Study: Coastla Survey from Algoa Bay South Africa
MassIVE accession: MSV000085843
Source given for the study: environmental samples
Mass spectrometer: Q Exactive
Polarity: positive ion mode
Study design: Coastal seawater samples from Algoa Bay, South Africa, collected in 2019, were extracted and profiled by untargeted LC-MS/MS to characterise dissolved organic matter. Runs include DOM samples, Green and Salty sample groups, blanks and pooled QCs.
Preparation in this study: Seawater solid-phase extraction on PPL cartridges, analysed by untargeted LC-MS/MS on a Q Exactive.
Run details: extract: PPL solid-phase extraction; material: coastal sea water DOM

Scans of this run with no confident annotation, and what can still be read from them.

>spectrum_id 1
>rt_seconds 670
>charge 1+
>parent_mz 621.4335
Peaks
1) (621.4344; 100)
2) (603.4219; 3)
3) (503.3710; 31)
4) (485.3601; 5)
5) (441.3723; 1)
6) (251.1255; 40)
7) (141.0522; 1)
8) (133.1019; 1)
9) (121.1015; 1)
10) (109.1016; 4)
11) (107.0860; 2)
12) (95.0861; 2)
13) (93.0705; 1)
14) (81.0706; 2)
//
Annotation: Tentative formulas, best first: C34H62NaO8+ (score 0.68, explains 91%). Top candidate: [M+Na]+ of C34H62O8. If C34H62NaO8+: assigned ions: 503.3710 C29H52NaO5+, 485.3601 C29H50NaO4+, 251.1255 C12H20NaO4+, 109.1016 C8H13+, 107.0860 C8H11+, 95.0861 C7H11+, 81.0706 C6H9+.

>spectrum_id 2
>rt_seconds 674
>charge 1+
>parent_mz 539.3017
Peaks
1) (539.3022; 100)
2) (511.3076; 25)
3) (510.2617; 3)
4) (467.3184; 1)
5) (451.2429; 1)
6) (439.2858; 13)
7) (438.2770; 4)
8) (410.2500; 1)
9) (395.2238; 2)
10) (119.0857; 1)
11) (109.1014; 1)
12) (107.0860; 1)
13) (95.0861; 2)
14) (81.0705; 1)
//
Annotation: Losses from the precursor: CO to 511.3076. Low-mass fragments fit 95.0861 C7H11+. Tentative formulas, best first: C32H43O7+ (score 0.24, explains 85%).

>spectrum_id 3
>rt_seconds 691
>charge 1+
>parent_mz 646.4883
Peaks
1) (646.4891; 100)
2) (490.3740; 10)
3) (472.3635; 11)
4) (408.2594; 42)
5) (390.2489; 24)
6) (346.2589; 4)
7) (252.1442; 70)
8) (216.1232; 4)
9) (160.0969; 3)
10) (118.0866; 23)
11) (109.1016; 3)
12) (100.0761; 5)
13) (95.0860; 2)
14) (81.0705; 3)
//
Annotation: Tentative composition C35H68NO9+. (p = 0.65).
Assigned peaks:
  81.0705 C6H9+
  160.0969 C7H14NO3+
  216.1232 C10H18NO4+
  252.1442 C10H22NO6+
  346.2589 C18H36NO5+
  390.2489 C19H36NO7+
  408.2594 C19H38NO8+
  472.3635 C26H50NO6+
  490.3740 C26H52NO7+
  646.4891 C35H68NO9+ precursor

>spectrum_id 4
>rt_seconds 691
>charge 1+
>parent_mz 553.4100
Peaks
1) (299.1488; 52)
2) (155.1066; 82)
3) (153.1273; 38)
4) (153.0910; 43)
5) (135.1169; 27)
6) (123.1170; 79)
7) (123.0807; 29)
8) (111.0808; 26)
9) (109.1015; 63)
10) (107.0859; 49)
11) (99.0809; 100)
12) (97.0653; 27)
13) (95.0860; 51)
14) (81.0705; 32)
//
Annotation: Tentative composition C32H57O7+. (p = 0.63).
Assigned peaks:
  81.0705 C6H9+
  95.0860 C7H11+
  97.0653 C6H9O+
  99.0809 C6H11O+
  107.0859 C8H11+
  109.1015 C8H13+
  111.0808 C7H11O+
  123.0807 C8H11O+
  123.1170 C9H15+
  135.1169 C10H15+
  153.0910 C9H13O2+
  153.1273 C10H17O+
  155.1066 C9H15O2+
  299.1488 C15H23O6+

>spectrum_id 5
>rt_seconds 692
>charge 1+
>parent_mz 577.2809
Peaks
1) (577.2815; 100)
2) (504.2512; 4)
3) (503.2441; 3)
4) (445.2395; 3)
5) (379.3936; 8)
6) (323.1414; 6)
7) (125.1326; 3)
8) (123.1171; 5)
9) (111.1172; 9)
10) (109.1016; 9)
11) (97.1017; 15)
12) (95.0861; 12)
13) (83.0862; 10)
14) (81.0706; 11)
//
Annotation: Losses from the precursor: C5H8O4 to 445.2395. Low-mass fragments fit 125.1326 C9H17+, 123.1171 C9H15+, 111.1172 C8H15+, 109.1016 C8H13+, 97.1017 C7H13+, 95.0861 C7H11+, 83.0862 C6H11+, 81.0706 C6H9+.

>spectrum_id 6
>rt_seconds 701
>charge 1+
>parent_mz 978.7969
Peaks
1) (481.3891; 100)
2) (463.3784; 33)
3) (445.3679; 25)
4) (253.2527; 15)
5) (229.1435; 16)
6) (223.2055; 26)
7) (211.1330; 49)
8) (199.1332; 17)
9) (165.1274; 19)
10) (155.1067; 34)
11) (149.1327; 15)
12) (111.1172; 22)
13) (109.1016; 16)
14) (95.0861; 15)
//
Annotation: Low-mass fragments fit 165.1274 C11H17O+, 155.1067 C9H15O2+, 149.1327 C11H17+, 111.1172 C8H15+, 109.1016 C8H13+, 95.0861 C7H11+.

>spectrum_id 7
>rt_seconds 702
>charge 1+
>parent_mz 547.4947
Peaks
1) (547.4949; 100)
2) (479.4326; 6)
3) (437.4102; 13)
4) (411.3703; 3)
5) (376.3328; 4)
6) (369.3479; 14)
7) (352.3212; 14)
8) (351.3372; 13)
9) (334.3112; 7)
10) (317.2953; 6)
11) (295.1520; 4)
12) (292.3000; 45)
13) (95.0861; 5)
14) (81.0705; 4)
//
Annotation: Ion C33H63N4O2+, likely [M+H]+ of C33H62N4O2; structure open. (p = 0.70).
Assigned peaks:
  81.0705 C6H9+
  95.0861 C7H11+
  292.3000 C20H38N+
  317.2953 C21H37N2+
  334.3112 C22H40NO+
  351.3372 C22H43N2O+
  352.3212 C22H42NO2+
  369.3479 C22H45N2O2+
  376.3328 C23H42N3O+
  411.3703 C23H47N4O2+
  437.4102 C27H53N2O2+
  479.4326 C28H55N4O2+ loss of C5H8
  547.4949 C33H63N4O2+ precursor

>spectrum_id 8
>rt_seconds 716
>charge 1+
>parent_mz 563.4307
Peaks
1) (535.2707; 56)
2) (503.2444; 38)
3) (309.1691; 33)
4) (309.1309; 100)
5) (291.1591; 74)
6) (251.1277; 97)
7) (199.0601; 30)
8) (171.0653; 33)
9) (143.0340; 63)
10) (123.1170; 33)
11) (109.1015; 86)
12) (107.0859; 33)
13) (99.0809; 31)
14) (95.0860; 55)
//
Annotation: Ion C34H59O6+, likely [M+H]+ of C34H58O6; structure open. (p = 0.78).
Assigned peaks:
  95.0860 C7H11+
  99.0809 C6H11O+
  107.0859 C8H11+
  109.1015 C8H13+
  123.1170 C9H15+
  143.0340 C6H7O4+
  171.0653 C8H11O4+
  199.0601 C9H11O5+
  251.1277 C14H19O4+
  291.1591 C17H23O4+

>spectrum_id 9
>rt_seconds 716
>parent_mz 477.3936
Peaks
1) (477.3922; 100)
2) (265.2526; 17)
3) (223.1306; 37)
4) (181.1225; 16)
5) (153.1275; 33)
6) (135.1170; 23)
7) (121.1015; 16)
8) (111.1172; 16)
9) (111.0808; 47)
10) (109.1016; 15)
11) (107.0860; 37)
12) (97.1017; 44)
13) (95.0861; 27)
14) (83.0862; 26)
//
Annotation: Tentative composition C30H53O4+. This scan alone may not settle the call. (p = 0.82).
Assigned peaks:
  83.0862 C6H11+
  95.0861 C7H11+
  97.1017 C7H13+
  107.0860 C8H11+
  109.1016 C8H13+
  111.0808 C7H11O+
  111.1172 C8H15+
  121.1015 C9H13+
  135.1170 C10H15+
  153.1275 C10H17O+
  181.1225 C11H17O2+
  265.2526 C18H33O+
  477.3922 C30H53O4+ precursor

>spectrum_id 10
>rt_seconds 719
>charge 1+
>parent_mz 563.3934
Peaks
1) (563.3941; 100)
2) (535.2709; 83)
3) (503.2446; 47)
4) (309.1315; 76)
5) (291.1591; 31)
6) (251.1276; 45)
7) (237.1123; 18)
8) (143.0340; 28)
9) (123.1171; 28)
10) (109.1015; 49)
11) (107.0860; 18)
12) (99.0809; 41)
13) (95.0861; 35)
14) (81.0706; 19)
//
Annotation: Low-mass fragments fit 143.0340 C6H7O4+, 123.1171 C9H15+, 109.1015 C8H13+, 107.0860 C8H11+, 99.0809 C6H11O+, 95.0861 C7H11+, 81.0706 C6H9+.

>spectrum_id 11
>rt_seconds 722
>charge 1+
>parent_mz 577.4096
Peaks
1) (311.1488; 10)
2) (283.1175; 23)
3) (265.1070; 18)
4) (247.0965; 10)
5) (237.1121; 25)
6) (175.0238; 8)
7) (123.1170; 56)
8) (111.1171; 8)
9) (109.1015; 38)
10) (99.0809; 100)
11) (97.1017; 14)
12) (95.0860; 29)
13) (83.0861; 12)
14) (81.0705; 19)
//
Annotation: Ion C34H57O7+, likely [M+H]+ of C34H56O7; structure open. (p = 0.80).
Assigned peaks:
  81.0705 C6H9+
  83.0861 C6H11+
  95.0860 C7H11+
  97.1017 C7H13+
  99.0809 C6H11O+
  109.1015 C8H13+
  111.1171 C8H15+
  123.1170 C9H15+
  175.0238 C6H7O6+
  237.1121 C13H17O4+
  247.0965 C14H15O4+
  265.1070 C14H17O5+
  283.1175 C14H19O6+
  311.1488 C16H23O6+

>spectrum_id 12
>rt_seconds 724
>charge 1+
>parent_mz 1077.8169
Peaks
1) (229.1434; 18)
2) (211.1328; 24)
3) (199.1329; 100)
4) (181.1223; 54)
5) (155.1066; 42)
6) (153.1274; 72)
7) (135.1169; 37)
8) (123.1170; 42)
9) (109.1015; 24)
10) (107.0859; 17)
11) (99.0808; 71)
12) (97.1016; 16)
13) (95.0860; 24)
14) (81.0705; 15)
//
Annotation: Low-mass fragments fit 155.1066 C9H15O2+, 153.1274 C10H17O+, 135.1169 C10H15+, 123.1170 C9H15+, 109.1015 C8H13+, 107.0859 C8H11+, 99.0808 C6H11O+, 97.1016 C7H13+, 95.0860 C7H11+, 81.0705 C6H9+.

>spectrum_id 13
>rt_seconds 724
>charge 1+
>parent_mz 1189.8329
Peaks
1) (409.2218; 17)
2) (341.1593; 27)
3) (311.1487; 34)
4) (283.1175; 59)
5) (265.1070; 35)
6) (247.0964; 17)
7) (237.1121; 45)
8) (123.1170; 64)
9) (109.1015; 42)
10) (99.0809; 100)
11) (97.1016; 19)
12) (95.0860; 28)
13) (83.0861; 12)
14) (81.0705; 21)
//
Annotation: Low-mass fragments fit 123.1170 C9H15+, 109.1015 C8H13+, 99.0809 C6H11O+, 97.1016 C7H13+, 95.0860 C7H11+, 83.0861 C6H11+, 81.0705 C6H9+.

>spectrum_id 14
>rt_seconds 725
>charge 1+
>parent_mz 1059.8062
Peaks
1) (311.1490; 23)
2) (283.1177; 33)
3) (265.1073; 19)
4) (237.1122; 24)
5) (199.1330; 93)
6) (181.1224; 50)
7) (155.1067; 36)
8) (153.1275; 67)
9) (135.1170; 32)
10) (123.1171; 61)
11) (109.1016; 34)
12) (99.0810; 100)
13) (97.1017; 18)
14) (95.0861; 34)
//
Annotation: Low-mass fragments fit 155.1067 C9H15O2+, 153.1275 C10H17O+, 135.1170 C10H15+, 123.1171 C9H15+, 109.1016 C8H13+, 99.0810 C6H11O+, 97.1017 C7H13+, 95.0861 C7H11+.

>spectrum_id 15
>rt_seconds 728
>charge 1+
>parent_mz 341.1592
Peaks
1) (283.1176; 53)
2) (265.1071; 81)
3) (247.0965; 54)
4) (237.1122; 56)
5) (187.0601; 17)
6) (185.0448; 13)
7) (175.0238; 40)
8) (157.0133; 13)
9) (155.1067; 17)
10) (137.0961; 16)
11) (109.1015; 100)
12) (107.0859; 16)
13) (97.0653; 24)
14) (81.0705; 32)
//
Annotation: Ion C17H25O7+, likely [M+H]+ of C17H24O7; structure open. (p = 0.78).
Assigned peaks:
  81.0705 C6H9+
  97.0653 C6H9O+
  107.0859 C8H11+
  109.1015 C8H13+
  137.0961 C9H13O+
  155.1067 C9H15O2+
  157.0133 C6H5O5+
  175.0238 C6H7O6+
  185.0448 C8H9O5+
  187.0601 C8H11O5+
  237.1122 C13H17O4+
  247.0965 C14H15O4+ loss of C3H10O3
  265.1071 C14H17O5+ loss of C3H8O2
  283.1176 C14H19O6+ loss of C3H6O

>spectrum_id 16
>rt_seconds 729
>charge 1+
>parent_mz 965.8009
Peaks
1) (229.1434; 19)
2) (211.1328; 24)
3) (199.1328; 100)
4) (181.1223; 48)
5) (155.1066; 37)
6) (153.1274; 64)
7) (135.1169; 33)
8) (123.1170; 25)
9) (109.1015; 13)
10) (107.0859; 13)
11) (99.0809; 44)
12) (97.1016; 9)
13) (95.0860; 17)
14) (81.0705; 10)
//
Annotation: Low-mass fragments fit 155.1066 C9H15O2+, 153.1274 C10H17O+, 135.1169 C10H15+, 123.1170 C9H15+, 109.1015 C8H13+, 107.0859 C8H11+, 99.0809 C6H11O+, 97.1016 C7H13+, 95.0860 C7H11+, 81.0705 C6H9+.

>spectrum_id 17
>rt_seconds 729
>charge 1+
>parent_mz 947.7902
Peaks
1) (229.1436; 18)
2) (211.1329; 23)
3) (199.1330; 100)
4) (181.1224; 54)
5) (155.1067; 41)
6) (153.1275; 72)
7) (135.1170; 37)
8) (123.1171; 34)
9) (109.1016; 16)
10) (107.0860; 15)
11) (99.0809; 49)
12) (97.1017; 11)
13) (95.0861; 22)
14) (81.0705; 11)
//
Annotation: Low-mass fragments fit 155.1067 C9H15O2+, 153.1275 C10H17O+, 135.1170 C10H15+, 123.1171 C9H15+, 109.1016 C8H13+, 107.0860 C8H11+, 99.0809 C6H11O+, 97.1017 C7H13+, 95.0861 C7H11+, 81.0705 C6H9+.

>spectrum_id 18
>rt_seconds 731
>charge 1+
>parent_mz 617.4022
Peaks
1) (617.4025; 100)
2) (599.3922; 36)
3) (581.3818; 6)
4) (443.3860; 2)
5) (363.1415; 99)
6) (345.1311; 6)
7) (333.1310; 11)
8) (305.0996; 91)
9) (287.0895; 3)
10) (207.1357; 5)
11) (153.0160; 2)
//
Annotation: Ion C34H58NaO8+, likely [M+Na]+ of C34H58O8; structure open. (p = 0.75).
Assigned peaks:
  207.1357 C11H20NaO2+
  305.0996 C14H18NaO6+
  333.1310 C16H22NaO6+
  345.1311 C17H22NaO6+
  363.1415 C17H24NaO7+
  599.3922 C34H56NaO7+ loss of H2O
  617.4025 C34H58NaO8+ precursor

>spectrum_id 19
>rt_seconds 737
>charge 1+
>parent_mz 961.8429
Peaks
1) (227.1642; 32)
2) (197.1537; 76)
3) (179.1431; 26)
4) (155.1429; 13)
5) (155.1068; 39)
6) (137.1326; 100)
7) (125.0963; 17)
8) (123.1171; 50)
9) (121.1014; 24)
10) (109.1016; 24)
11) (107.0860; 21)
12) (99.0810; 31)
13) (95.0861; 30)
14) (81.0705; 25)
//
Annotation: Tentative composition C60H113O8+. (p = 0.57).
Assigned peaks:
  81.0705 C6H9+
  95.0861 C7H11+
  99.0810 C6H11O+
  107.0860 C8H11+
  109.1016 C8H13+
  121.1014 C9H13+
  123.1171 C9H15+
  125.0963 C8H13O+
  137.1326 C10H17+
  155.1068 C9H15O2+
  155.1429 C10H19O+
  179.1431 C12H19O+
  197.1537 C12H21O2+
  227.1642 C13H23O3+

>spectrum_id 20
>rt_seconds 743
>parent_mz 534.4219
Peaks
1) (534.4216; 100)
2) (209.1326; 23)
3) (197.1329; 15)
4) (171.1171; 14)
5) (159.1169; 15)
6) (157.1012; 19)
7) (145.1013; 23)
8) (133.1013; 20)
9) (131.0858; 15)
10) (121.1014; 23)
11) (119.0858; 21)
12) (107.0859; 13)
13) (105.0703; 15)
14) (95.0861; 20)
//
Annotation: Low-mass fragments fit 171.1171 C13H15+, 159.1169 C12H15+, 157.1012 C12H13+, 145.1013 C11H13+, 133.1013 C10H13+, 131.0858 C10H11+, 121.1014 C9H13+, 119.0858 C9H11+, 107.0859 C8H11+, 105.0703 C8H9+, 95.0861 C7H11+.

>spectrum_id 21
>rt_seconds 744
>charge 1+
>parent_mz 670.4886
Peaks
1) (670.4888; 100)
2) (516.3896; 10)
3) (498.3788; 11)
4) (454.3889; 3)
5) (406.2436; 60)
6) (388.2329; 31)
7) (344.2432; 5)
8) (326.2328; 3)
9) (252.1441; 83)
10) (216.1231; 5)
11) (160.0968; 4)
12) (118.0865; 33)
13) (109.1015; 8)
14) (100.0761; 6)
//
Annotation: Tentative formulas, best first: C37H68NO9+ (score 0.78, explains 100%). If C37H68NO9+: peaks explained: 516.3896 C28H54NO7+, 498.3788 C28H52NO6+, 454.3889 C27H52NO4+, 406.2436 C19H36NO8+, 388.2329 C19H34NO7+, 344.2432 C18H34NO5+, 252.1441 C10H22NO6+, 216.1231 C10H18NO4+, 160.0968 C7H14NO3+, 109.1015 C8H13+.

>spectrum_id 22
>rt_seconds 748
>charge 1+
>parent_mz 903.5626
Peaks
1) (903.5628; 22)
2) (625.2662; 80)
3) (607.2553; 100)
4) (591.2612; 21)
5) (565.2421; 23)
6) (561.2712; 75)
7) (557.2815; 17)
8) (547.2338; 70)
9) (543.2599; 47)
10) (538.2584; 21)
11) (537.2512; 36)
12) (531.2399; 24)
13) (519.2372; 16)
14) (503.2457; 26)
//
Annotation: Tentative composition C55H75N4O7+. Class: Tetrapyrroles and derivatives. (p = 0.71).
Assigned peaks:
  503.2457 C32H31N4O2+
  519.2372 C29H33N3O6+•
  537.2512 C32H33N4O4+
  543.2599 C31H35N4O5+
  547.2338 C33H31N4O4+
  557.2815 C37H37N2O3+
  561.2712 C31H37N4O6+
  591.2612 C35H35N4O5+
  607.2553 C35H35N4O6+
  625.2662 C35H37N4O7+
  903.5628 C55H75N4O7+ precursor

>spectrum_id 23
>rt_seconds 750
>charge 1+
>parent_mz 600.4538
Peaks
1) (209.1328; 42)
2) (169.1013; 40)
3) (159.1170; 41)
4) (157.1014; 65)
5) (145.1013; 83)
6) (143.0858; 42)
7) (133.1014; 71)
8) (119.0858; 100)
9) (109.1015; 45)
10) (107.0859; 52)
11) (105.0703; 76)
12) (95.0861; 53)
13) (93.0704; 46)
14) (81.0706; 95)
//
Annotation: Low-mass fragments fit 169.1013 C13H13+, 159.1170 C12H15+, 157.1014 C12H13+, 145.1013 C11H13+, 143.0858 C11H11+, 133.1014 C10H13+, 119.0858 C9H11+, 109.1015 C8H13+, 107.0859 C8H11+, 105.0703 C8H9+, 95.0861 C7H11+, 93.0704 C7H9+, 81.0706 C6H9+. Tentative formulas, best first: C37H63NO3P+ (score 0.11, explains 100%).

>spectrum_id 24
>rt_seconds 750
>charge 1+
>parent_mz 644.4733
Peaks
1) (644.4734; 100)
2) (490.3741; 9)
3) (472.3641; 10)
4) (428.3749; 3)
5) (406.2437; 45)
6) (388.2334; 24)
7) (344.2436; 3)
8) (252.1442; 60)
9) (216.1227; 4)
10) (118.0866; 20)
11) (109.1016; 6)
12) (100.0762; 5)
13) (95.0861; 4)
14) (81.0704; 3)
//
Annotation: Tentative composition C35H66NO9+. (p = 0.78).
Assigned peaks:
  81.0704 C6H9+
  95.0861 C7H11+
  100.0762 C5H10NO+
  109.1016 C8H13+
  118.0866 C5H12NO2+
  216.1227 C10H18NO4+
  252.1442 C10H22NO6+
  344.2436 C18H34NO5+
  388.2334 C19H34NO7+
  406.2437 C19H36NO8+
  428.3749 C25H50NO4+
  472.3641 C26H50NO6+
  490.3741 C26H52NO7+
  644.4734 C35H66NO9+ precursor

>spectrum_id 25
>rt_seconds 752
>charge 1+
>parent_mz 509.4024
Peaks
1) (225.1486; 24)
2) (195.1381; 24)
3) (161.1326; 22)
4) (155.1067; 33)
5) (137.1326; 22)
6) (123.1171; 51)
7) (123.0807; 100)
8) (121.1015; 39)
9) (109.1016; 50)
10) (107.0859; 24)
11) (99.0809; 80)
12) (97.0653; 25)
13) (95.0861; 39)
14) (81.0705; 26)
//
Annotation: Low-mass fragments fit 161.1326 C12H17+, 155.1067 C9H15O2+, 137.1326 C10H17+, 123.1171 C9H15+, 123.0807 C8H11O+, 121.1015 C9H13+, 109.1016 C8H13+, 107.0859 C8H11+, 99.0809 C6H11O+, 97.0653 C6H9O+, 95.0861 C7H11+, 81.0705 C6H9+. Tentative formulas, best first: C31H57O3S+ (score 0.48, explains 100%).

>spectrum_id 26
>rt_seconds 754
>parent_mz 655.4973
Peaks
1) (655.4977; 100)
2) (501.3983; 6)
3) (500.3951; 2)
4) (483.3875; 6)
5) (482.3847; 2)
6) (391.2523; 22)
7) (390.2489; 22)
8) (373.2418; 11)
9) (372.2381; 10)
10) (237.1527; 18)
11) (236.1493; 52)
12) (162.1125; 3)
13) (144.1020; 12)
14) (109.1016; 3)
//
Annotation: Low-mass fragments fit 162.1125 C7H16NO3+, 144.1020 C7H14NO2+, 109.1016 C8H13+.

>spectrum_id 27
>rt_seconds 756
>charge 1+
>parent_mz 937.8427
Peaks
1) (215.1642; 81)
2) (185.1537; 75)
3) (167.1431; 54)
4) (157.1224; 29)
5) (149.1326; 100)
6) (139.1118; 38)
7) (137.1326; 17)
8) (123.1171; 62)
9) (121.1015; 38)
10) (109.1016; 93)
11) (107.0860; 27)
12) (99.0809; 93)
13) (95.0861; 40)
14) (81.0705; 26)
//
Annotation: Low-mass fragments fit 167.1431 C11H19O+, 157.1224 C9H17O2+, 149.1326 C11H17+, 139.1118 C9H15O+, 137.1326 C10H17+, 123.1171 C9H15+, 121.1015 C9H13+, 109.1016 C8H13+, 107.0860 C8H11+, 99.0809 C6H11O+, 95.0861 C7H11+, 81.0705 C6H9+.

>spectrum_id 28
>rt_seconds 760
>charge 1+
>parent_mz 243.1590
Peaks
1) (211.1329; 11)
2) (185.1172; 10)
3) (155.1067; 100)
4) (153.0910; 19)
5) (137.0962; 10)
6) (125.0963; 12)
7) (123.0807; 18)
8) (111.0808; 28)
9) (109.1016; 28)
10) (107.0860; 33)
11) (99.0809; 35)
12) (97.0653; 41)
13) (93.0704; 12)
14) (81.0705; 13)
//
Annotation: Ion C13H23O4+, likely [M+H]+ of C13H22O4; structure open. (p = 0.85).
Ranked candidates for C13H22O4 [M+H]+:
  COC(=O)C(C)C1CCC(C)C(C(C)C=O)O1, p=19%
  other, p=81%
Assigned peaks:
  81.0705 C6H9+
  93.0704 C7H9+
  97.0653 C6H9O+
  99.0809 C6H11O+
  107.0860 C8H11+
  109.1016 C8H13+
  111.0808 C7H11O+
  123.0807 C8H11O+
  125.0963 C8H13O+
  137.0962 C9H13O+
  153.0910 C9H13O2+ loss of C4H10O2
  155.1067 C9H15O2+ loss of C4H8O2
  185.1172 C10H17O3+ loss of C3H6O
  211.1329 C12H19O3+ loss of CH4O

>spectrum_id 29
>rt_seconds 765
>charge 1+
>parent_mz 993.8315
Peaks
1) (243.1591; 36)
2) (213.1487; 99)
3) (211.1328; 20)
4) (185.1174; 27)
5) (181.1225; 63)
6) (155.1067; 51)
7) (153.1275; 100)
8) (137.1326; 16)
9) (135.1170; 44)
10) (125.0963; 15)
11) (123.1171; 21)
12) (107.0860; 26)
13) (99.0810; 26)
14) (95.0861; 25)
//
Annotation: Low-mass fragments fit 155.1067 C9H15O2+, 153.1275 C10H17O+, 137.1326 C10H17+, 135.1170 C10H15+, 125.0963 C8H13O+, 123.1171 C9H15+, 107.0860 C8H11+, 99.0810 C6H11O+, 95.0861 C7H11+.
